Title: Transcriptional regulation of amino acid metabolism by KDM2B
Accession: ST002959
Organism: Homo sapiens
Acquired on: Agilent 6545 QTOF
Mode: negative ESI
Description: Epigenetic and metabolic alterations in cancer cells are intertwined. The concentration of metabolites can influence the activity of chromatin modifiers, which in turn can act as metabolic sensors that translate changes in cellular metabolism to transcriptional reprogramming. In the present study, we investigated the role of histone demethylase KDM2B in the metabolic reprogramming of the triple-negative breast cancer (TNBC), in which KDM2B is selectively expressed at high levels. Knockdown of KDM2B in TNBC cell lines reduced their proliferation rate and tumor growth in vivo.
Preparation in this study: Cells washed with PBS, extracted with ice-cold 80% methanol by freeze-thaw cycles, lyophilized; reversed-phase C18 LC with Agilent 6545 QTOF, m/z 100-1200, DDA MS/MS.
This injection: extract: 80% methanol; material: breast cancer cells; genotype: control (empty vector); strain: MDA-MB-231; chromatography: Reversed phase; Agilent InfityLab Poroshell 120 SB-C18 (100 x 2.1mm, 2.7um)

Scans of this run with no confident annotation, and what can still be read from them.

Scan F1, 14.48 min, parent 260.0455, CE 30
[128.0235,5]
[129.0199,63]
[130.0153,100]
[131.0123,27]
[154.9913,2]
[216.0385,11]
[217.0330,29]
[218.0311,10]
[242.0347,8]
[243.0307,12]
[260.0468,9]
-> Not annotated.

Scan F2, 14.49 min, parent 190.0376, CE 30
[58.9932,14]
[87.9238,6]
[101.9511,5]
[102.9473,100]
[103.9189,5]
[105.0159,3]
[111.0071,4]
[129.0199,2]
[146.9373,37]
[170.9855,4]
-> Likely inorganic or metal-containing ion. Estimated probability 0.80.

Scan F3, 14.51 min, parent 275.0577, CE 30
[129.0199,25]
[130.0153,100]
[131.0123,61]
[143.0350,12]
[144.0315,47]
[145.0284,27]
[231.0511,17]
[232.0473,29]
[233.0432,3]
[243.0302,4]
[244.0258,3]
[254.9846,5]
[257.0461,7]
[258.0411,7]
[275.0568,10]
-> Reads as nickel adduct ion (NiC12H15N3O-). Estimated probability 0.51.

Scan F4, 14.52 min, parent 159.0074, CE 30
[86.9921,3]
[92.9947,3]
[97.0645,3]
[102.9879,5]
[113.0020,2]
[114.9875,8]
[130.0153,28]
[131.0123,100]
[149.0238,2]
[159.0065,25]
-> Likely formula C9H4O3 ([M-H]-, ion C9H3O3-). Estimated probability 0.84.

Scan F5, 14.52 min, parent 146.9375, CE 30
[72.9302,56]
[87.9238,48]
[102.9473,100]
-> Likely inorganic or metal-containing ion. This scan alone may not settle the call. Estimated probability 0.78.

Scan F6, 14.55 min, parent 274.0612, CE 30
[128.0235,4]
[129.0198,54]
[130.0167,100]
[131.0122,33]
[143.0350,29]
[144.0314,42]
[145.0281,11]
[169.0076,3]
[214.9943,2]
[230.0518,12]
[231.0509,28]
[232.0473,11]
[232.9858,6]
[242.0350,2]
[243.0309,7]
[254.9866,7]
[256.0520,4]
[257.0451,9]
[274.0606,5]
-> Unknown.

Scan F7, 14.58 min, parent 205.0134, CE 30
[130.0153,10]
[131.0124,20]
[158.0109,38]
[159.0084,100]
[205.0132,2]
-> Best ion formula, uncertain: C10H5O5-. This ion alone may not settle the call. Estimated probability 0.58.

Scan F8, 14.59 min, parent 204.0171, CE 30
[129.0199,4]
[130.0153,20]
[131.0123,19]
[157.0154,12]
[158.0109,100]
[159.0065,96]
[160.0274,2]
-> Precursor loses CH2O2 to 158.0109, C2H2O3 to 130.0153.
